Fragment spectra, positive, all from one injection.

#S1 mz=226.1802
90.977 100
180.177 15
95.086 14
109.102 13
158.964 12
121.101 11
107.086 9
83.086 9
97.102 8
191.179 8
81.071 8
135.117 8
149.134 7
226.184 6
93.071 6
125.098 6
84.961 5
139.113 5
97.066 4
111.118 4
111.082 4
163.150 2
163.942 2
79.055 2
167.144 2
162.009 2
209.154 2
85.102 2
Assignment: Best ion formula, uncertain: C13H24NO2+. This spectrum alone may not be enough to confirm it. Much of the strong signal is not assigned to this ion. Retention time: 287 s.

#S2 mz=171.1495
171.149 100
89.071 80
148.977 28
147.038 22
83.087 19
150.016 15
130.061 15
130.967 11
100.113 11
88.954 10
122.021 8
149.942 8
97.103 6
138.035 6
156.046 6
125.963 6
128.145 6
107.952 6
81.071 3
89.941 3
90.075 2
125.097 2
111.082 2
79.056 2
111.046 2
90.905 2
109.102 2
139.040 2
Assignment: Likely formula C9H18N2O ([M+H]+, ion C9H19N2O+). Retention time: 288 s.

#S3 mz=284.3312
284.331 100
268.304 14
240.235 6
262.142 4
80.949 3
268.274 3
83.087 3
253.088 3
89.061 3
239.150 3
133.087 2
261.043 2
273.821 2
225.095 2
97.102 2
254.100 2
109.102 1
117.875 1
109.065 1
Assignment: Best ion formula, uncertain: C19H42N+. This spectrum alone may not be enough to confirm it. Retention time: 290 s.

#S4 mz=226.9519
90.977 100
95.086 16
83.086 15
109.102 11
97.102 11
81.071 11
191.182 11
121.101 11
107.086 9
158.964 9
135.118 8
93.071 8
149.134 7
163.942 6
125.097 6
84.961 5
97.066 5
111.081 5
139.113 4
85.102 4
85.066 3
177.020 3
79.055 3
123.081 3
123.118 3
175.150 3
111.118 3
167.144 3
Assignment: Likely salt cluster ion: C3H3O6Na4+. Retention time: 291 s.

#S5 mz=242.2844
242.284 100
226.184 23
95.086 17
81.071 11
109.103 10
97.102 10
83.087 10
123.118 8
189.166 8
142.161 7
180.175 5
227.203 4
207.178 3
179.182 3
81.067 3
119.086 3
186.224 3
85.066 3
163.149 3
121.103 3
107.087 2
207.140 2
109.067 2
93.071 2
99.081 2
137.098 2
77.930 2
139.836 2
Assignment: Best ion formula, uncertain: C16H36N+. Retention time: 294 s.

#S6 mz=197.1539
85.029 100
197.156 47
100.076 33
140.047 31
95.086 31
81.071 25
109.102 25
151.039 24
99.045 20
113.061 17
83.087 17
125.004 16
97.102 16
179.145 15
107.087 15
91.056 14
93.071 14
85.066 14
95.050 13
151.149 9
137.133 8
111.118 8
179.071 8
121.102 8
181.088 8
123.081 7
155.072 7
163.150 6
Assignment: Ion formula C12H21O2+; adduct and structure open. Retention time: 294 s.

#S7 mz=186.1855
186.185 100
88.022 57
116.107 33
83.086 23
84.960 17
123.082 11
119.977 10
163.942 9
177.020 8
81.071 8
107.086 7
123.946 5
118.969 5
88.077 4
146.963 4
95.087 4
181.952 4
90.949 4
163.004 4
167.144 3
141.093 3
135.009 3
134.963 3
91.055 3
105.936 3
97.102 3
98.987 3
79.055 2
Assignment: Best ion formula, uncertain: C11H24NO+. Retention time: 294 s.

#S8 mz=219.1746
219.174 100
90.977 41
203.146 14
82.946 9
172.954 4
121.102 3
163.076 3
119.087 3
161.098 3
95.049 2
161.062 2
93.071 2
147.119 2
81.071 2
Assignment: Best ion formula, uncertain: C15H23O+. This spectrum alone may not be enough to confirm it. Retention time: 297 s.

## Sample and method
Species named by the depositors: Homo sapiens
Acquired on: Q Exactive
Study design: Swabs were taken from the skin of three volunteers and from surfaces of a car to map the chemistry of human habitats. The design compares body sites and car surfaces, with blanks as controls.
Preparation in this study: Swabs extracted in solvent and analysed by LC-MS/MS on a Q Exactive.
Material: car surface swab
Title: MS Group 3 through 3
Tags: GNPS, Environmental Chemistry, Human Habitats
